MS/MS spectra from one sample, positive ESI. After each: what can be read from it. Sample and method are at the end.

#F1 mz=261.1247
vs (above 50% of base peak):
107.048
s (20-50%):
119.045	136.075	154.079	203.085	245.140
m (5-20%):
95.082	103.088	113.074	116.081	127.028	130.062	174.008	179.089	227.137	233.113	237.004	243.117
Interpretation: Tentatively cyclo(tyrosyl-prolyl), O=C1NC(Cc2ccc(O)cc2)C(=O)N2CCCC12 or a related isomer (C14H16N2O3, [M+H]+). RT 0.7 min.
Structure candidates for C14H16N2O3 [M+H]+, most likely first: 36% cyclo(tyrosyl-prolyl), O=C1NC(Cc2ccc(O)cc2)C(=O)N2CCCC12; 64% not listed
Fragment ions: 103.088 = C4H11N2O+; 107.048 = C7H7O+; 119.045 = C3H7N2O3+; 136.075 = C8H10NO+

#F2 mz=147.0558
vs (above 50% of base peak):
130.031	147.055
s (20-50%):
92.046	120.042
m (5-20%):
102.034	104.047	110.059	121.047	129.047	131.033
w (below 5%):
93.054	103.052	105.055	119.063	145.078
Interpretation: Tentative composition C8H7N2O+. The call may need more than this one scan. RT 1.3 min.

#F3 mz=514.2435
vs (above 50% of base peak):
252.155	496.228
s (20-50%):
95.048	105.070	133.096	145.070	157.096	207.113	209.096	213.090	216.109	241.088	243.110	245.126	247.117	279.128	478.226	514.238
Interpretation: Neutral losses: H2O to 496.228. Fragments with one fitting formula: 105.070 C8H9+. RT 1.8 min.

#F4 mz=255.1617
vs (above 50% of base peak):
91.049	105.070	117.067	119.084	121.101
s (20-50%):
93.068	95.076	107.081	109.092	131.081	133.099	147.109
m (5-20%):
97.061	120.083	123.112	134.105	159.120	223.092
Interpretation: Tentative composition C14H23O4+. Much of the strong signal is not assigned to this ion. RT 2.0 min.

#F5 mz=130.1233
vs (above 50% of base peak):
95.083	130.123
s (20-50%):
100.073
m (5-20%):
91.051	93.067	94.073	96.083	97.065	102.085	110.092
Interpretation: Tentative composition C7H16NO+. RT 2.1 min.

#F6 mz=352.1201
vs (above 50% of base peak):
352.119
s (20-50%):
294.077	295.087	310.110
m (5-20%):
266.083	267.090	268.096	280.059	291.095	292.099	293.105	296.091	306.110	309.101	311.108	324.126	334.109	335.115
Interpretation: Tentative composition C20H18NO5+. RT 2.2 min.
Fragment ions: 266.083 = C16H12NO3+; 268.096 = C16H14NO3+; 280.059 = C16H10NO4+; 292.099 = C18H14NO3+; 294.077 = C17H12NO4+; 306.110 = C19H16NO3+; 310.110 = C18H16NO4+; 324.126 = C19H18NO4+; 334.109 = C20H16NO4+; 352.119 = C20H18NO5+ precursor

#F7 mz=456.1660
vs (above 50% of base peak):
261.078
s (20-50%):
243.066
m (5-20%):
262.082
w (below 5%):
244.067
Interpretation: Formula candidates: C19H26N3O10+ (100% of fragment height). RT 2.3 min.

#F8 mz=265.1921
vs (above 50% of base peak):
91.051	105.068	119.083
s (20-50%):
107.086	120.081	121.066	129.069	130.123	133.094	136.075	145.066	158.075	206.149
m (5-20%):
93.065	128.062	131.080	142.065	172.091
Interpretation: Formula candidates: C15H25N2O2+ (74% of fragment height). Fragments with one fitting formula: 131.080 C5H11N2O2+. RT 2.4 min.

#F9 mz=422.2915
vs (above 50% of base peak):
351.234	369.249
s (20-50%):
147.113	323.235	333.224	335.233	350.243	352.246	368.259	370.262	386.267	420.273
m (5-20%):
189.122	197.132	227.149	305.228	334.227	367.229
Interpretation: Tentative composition C24H40NO5+. RT 2.5 min.
Fragment ions: 197.132 = C15H17+; 305.228 = C23H29+; 323.235 = C23H31O+; 333.224 = C24H29O+; 351.234 = C24H31O2+; 352.246 = C20H34NO4+; 368.259 = C24H34NO2+; 370.262 = C20H36NO5+; 386.267 = C24H36NO3+

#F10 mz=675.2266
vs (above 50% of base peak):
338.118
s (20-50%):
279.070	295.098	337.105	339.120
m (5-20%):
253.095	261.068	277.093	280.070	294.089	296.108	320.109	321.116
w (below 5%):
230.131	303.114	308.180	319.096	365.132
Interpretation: Possibly a dimer of the ion at 338.118. Formula candidates: C28H39N2O17+ (100% of fragment height); C40H35O10+ (97% of fragment height). RT 2.6 min.

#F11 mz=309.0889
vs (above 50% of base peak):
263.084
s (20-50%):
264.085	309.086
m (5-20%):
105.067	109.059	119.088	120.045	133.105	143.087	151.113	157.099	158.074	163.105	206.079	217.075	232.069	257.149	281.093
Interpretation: Tentative composition C17H13N2O4+. RT 2.6 min.
Structure candidates for C17H12N2O4 [M+H]+, most likely first: 46% Flazin, O=C(O)c1cc2c([nH]c3ccccc32)c(-c2ccc(CO)o2)n1; 54% not listed
Fragment ions: 120.045 = C7H6NO+; 217.075 = C15H9N2+; 263.084 = C16H11N2O2+; 281.093 = C16H13N2O3+; 309.086 = C17H13N2O4+ precursor

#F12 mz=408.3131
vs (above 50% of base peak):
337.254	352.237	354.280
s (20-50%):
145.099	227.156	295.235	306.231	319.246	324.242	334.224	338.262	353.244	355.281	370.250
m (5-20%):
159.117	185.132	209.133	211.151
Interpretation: Tentatively CC(CCC(N)=O)C1CCC2C3C(O)CC4CC(O)CCC4(C)C3CC(O)C12C or a related isomer (C24H41NO4, [M+H]+). RT 2.6 min.

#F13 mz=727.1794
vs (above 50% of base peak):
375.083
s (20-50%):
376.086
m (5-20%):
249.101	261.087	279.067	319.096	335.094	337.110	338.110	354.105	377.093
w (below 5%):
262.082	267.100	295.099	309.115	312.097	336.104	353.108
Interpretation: Likely COc1cccc2c1C(=O)c1c(O)cc3c(c1C2=O)C(=O)CC(C)(O)C3 or a close isomer (C20H16O6, [2M+Na]+). Class: Angucyclines. This ion alone may not settle the call. RT 2.7 min.
Fragment ions: 261.087 = C16H14NaO2+

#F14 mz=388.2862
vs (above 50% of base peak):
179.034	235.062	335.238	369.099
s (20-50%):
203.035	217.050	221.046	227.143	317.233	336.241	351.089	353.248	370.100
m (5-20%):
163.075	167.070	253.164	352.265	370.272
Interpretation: Composition C24H38NO3+; not identified further. This ion alone may not settle the call. Much of the strong signal is not assigned to this ion. RT 2.8 min.

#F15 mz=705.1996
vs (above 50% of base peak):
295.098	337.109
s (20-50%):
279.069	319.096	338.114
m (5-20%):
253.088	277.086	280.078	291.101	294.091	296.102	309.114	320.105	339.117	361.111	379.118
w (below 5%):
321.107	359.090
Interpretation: Formula candidates: C40H33O12+ (95% of fragment height). RT 2.8 min.

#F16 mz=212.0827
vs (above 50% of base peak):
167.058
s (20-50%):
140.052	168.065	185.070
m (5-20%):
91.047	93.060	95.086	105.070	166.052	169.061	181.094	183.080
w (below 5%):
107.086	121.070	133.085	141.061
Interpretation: Formula candidates: C12H10N3O+ (44% of fragment height). Neutral losses: HCN to 185.070, CH3NO to 167.058. Fragments with one fitting formula: 95.086 C7H11+. RT 2.8 min.

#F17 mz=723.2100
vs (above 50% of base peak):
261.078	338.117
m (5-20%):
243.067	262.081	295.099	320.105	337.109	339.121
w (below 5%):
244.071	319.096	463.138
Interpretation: Formula candidates: C40H35O13+ (100% of fragment height). RT 2.9 min.

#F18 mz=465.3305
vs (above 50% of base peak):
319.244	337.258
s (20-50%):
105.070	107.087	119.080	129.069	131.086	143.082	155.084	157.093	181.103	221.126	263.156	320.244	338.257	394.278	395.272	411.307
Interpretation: Tentative composition C26H45N2O5+. This scan alone may not settle the call. RT 2.9 min.
Fragment ions: 105.070 = C8H9+; 107.087 = C8H11+; 119.080 = C4H11N2O2+; 129.069 = C10H9+; 131.086 = C10H11+; 143.082 = C6H11N2O2+; 155.084 = C12H11+; 181.103 = C14H13+; 319.244 = C24H31+; 320.244 = C16H34NO5+; 394.278 = C26H36NO2+; 395.272 = C25H35N2O2+; 411.307 = C24H43O5+

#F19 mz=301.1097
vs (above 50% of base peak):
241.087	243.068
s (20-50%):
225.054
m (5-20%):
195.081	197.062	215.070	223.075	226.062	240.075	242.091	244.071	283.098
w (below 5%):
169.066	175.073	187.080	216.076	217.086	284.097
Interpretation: C17H17O5+; most likely C17H16O5 as [M+H]+. No structure assigned. RT 3.0 min.
Structure candidates for C17H16O5 [M+H]+, most likely first: 21% 4-epi-julichrome Q10, CC(=O)C1c2cc3cccc(O)c3c(O)c2C(=O)CC1(C)O; 7% CC(=O)CC1(O)CC(=O)c2c(cc3cccc(O)c3c2O)C1 (in silico); 72% not listed
Fragment ions: 195.081 = C14H11O+; 197.062 = C13H9O2+; 215.070 = C13H11O3+; 217.086 = C13H13O3+; 223.075 = C15H11O2+; 225.054 = C14H9O3+; 241.087 = C15H13O3+; 283.098 = C17H15O4+

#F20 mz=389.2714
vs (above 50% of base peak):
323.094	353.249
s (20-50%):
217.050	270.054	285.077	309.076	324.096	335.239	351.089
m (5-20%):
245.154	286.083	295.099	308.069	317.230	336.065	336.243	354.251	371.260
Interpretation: C24H37O4+; most likely C24H36O4 as [M+H]+. No structure assigned. Much of the strong signal is not assigned to this ion. RT 3.1 min.

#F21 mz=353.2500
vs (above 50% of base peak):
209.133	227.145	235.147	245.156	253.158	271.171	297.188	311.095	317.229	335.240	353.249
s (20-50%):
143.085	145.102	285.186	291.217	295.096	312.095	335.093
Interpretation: Tentative composition C24H33O2+. RT 3.1 min.
Fragment ions: 143.085 = C11H11+; 145.102 = C11H13+; 209.133 = C16H17+; 227.145 = C16H19O+; 235.147 = C18H19+; 245.156 = C16H21O2+; 253.158 = C18H21O+; 271.171 = C18H23O2+; 285.186 = C19H25O2+; 297.188 = C20H25O2+; 317.229 = C24H29+; 335.240 = C24H31O+; 353.249 = C24H33O2+ precursor

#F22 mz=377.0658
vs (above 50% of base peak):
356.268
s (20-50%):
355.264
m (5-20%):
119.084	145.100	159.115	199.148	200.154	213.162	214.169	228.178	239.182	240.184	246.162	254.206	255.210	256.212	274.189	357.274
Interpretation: Tentative composition C19H14NaO7+. This ion alone may not settle the call. Much of the strong signal is not assigned to this ion. RT 3.3 min.

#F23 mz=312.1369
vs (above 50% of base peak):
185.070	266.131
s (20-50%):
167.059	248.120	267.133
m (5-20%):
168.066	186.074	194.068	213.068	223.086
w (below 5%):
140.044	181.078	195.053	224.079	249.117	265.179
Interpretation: Tentatively CC(C)C(NC(=O)c1cc2c(cn1)[nH]c1ccccc12)C(=O)O (C17H17N3O3, [M+H]+). RT 3.6 min.
Structure candidates for C17H17N3O3 [M+H]+, most likely first: 57% CC(C)C(NC(=O)c1cc2c(cn1)[nH]c1ccccc12)C(=O)O; 5% CC(C)C(NC(=O)c1nccc2c1[nH]c1ccccc12)C(=O)O (in silico); 38% not listed
Fragment ions: 167.059 = C11H7N2+; 168.066 = C8H10NO3+; 185.070 = C11H9N2O+; 213.068 = C12H9N2O2+; 223.086 = C14H11N2O+; 224.079 = C13H10N3O+; 248.120 = C16H14N3+; 266.131 = C16H16N3O+

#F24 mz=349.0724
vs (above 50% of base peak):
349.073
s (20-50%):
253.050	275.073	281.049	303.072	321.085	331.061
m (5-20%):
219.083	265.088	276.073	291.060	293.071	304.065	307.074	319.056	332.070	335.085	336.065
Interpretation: Formula candidates: C16H15FN2O4P+ (79% of fragment height). Neutral losses: H2O to 331.061. RT 3.6 min.

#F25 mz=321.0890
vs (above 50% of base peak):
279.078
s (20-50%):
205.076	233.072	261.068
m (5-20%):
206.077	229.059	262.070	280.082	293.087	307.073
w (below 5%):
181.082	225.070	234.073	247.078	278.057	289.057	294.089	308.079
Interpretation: C18H13N2O4+; most likely C18H12N2O4 as [M+H]+. No structure assigned. RT 4.0 min.
Fragment ions: 205.076 = C14H9N2+; 229.059 = C12H9N2O3+; 233.072 = C15H9N2O+; 261.068 = C16H9N2O2+; 279.078 = C16H11N2O3+; 307.073 = C17H11N2O4+

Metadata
Sample origin: Streptomyces sp. QL37
Mass spectrometer: microTOF LC
Study design: Extracts of Streptomyces sp. QL37 wild type, lug gene mutants and strains with lug genes expressed from an ermE promoter were grown on MM and R5 media and analysed alongside media controls and a lugdunomycin standard. The design tests the role of lug genes in lugdunomycin production.
Preparation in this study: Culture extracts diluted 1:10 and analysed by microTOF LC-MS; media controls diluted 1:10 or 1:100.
Medium: R5 medium
Genotype: knockout of lugOII
Data set: Streptomyces species QL37 standards
Accession: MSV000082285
